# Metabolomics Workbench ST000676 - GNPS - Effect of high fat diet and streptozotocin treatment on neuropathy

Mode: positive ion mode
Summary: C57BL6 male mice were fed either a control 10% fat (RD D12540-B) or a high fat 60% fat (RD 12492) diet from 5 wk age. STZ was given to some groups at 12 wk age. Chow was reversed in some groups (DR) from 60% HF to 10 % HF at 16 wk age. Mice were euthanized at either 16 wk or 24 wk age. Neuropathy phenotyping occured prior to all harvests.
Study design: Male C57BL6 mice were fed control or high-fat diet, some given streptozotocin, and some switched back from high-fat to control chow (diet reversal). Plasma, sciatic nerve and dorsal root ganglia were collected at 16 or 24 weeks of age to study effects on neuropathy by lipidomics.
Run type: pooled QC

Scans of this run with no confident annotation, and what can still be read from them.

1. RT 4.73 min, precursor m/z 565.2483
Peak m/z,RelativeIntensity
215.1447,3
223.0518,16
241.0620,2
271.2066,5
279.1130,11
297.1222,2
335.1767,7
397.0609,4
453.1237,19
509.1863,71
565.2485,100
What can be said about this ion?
Best ion formula, uncertain: C29H43O7P2+.
Peaks:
  m/z 223.0518 C11H12O3P+
  m/z 271.2066 C19H27O+
  m/z 397.0609 C17H19O7P2+
  m/z 453.1237 C21H27O7P2+
  m/z 509.1863 C25H35O7P2+ (loss of C4H8)
  m/z 565.2485 C29H43O7P2+ precursor

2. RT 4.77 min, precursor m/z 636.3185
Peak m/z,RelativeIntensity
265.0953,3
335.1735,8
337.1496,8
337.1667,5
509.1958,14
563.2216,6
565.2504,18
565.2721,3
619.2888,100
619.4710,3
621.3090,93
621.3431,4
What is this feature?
Formula candidates: C36H47ClN3O5+ 0.09.

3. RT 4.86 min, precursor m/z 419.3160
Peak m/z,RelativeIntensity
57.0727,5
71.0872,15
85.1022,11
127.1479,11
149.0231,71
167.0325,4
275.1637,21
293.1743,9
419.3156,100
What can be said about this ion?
Likely Diisononyl phthalate, CC(C)CCCCCCOC(=O)c1ccccc1C(=O)OCCCCCCC(C)C or a close isomer (C26H42O4, [M+H]+). Class: Benzene and substituted derivatives.
Ranked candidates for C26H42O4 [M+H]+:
  Diisononyl phthalate, CC(C)CCCCCCOC(=O)c1ccccc1C(=O)OCCCCCCC(C)C (76%)
  Bis(3,5,5-trimethylhexyl) phthalate, CC(CCOC(=O)c1ccccc1C(=O)OCCC(C)CC(C)(C)C)CC(C)(C)C (8%)
  other (16%)
Peaks:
  m/z 85.1022 C6H13+
  m/z 127.1479 C9H19+
  m/z 149.0231 C8H5O3+
  m/z 167.0325 C8H7O4+
  m/z 275.1637 C17H23O3+
  m/z 293.1743 C17H25O4+
  m/z 419.3156 C26H43O4+ precursor

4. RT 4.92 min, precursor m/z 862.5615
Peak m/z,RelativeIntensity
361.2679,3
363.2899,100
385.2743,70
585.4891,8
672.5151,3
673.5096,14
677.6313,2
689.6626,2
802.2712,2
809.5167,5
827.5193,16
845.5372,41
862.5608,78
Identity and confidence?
Best ion formula, uncertain: C48H81NO10P+.
Peaks:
  m/z 363.2899 C23H39O3+
  m/z 385.2743 C25H37O3+
  m/z 585.4891 C38H65O4+
  m/z 827.5193 C48H76O9P+ (loss of H2O + NH3)
  m/z 845.5372 C48H78O10P+ (loss of NH3)
  m/z 862.5608 C48H81NO10P+ precursor

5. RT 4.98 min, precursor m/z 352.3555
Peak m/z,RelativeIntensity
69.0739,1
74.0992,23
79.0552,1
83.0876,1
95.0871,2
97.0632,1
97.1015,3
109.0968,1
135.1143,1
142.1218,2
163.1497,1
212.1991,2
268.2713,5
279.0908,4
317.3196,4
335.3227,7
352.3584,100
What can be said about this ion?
Best ion formula, uncertain: C23H46NO+. This scan alone may not settle the call.

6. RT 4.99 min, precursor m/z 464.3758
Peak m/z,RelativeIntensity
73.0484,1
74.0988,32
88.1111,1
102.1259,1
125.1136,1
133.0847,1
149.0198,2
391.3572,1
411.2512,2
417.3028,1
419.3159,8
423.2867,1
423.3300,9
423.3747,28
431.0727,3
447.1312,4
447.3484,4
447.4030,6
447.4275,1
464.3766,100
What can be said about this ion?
Best ion formula, uncertain: C28H50NO4+. This scan alone may not settle the call.

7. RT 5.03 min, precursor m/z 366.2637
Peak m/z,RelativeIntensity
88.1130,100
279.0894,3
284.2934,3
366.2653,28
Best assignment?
Best ion formula, uncertain: C21H36NO4+.
Peaks:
  m/z 88.1130 C5H14N+
  m/z 366.2653 C21H36NO4+ precursor

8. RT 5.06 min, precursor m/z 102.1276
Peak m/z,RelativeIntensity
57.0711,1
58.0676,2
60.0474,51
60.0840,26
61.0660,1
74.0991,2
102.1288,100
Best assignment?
Best ion formula, uncertain: C6H16N+.

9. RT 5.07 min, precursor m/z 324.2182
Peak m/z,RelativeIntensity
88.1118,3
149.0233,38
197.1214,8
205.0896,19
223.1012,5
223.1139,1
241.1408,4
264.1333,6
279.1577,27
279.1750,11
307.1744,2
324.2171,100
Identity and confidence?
Best ion formula, uncertain: C18H30NO4+. This scan alone may not settle the call.
Peaks:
  m/z 88.1118 C5H14N+
  m/z 149.0233 C8H5O3+
  m/z 279.1577 C16H23O4+ (loss of C2H7N)
  m/z 324.2171 C18H30NO4+ precursor

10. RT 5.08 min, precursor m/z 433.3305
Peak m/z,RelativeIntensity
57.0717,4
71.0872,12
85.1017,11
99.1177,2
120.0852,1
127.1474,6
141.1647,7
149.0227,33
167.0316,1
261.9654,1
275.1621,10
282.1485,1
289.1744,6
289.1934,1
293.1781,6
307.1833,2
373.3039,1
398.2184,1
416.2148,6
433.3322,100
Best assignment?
Likely formula C27H44O4 ([M+H]+, ion C27H45O4+). Class: Benzene and substituted derivatives. This scan alone may not settle the call.
Peaks:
  m/z 85.1017 C6H13+
  m/z 99.1177 C7H15+
  m/z 127.1474 C9H19+
  m/z 141.1647 C10H21+
  m/z 149.0227 C8H5O3+
  m/z 275.1621 C17H23O3+
  m/z 433.3322 C27H45O4+ precursor

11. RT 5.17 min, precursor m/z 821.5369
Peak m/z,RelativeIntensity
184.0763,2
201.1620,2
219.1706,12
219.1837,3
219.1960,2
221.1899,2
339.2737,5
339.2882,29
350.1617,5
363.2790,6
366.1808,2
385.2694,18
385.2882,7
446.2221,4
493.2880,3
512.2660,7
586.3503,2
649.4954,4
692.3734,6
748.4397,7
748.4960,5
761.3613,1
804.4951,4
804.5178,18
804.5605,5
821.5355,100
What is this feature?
Best ion formula, uncertain: C46H78O10P+.
Peaks:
  m/z 219.1960 C12H27O3+
  m/z 221.1899 C15H25O+
  m/z 339.2882 C21H39O3+
  m/z 350.1617 C19H27O4P+•
  m/z 385.2694 C18H42O6P+
  m/z 649.4954 C39H70O5P+
  m/z 821.5355 C46H78O10P+ precursor

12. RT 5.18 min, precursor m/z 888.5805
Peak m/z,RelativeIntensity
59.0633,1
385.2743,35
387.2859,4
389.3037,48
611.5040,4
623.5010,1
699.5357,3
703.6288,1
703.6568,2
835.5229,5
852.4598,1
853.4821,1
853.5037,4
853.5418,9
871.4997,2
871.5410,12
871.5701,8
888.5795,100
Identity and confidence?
Best ion formula, uncertain: C50H83NO10P+.
Peaks:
  m/z 385.2743 C25H37O3+
  m/z 389.3037 C25H41O3+
  m/z 835.5229 C50H76O8P+ (loss of 2 H2O + NH3)
  m/z 853.5418 C50H78O9P+ (loss of H2O + NH3)
  m/z 871.5701 C50H82NO9P+•
  m/z 888.5795 C50H83NO10P+ precursor

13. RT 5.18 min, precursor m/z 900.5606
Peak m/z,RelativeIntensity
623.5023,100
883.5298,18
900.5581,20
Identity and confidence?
Likely formula C47H79O13P ([M+NH4]+, ion C47H83NO13P+). Class: Glycerophospholipids.
Peaks:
  m/z 883.5298 C47H80O13P+ (loss of NH3)
  m/z 900.5581 C47H83NO13P+ precursor

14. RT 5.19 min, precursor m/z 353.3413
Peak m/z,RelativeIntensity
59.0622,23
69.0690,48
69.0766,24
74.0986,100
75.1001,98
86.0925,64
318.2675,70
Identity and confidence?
Composition C23H45O2+; not identified further. This scan alone may not settle the call.

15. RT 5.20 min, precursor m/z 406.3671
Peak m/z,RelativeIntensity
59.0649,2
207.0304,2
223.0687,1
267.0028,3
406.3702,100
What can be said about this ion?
Composition C26H48NO2+; not identified further. This scan alone may not settle the call.

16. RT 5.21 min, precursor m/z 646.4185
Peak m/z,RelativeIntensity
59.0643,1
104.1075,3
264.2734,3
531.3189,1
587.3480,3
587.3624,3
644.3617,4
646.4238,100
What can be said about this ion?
Best ion formula, uncertain: C32H66KNO7P+. Another ion of the same compound would help confirm this.
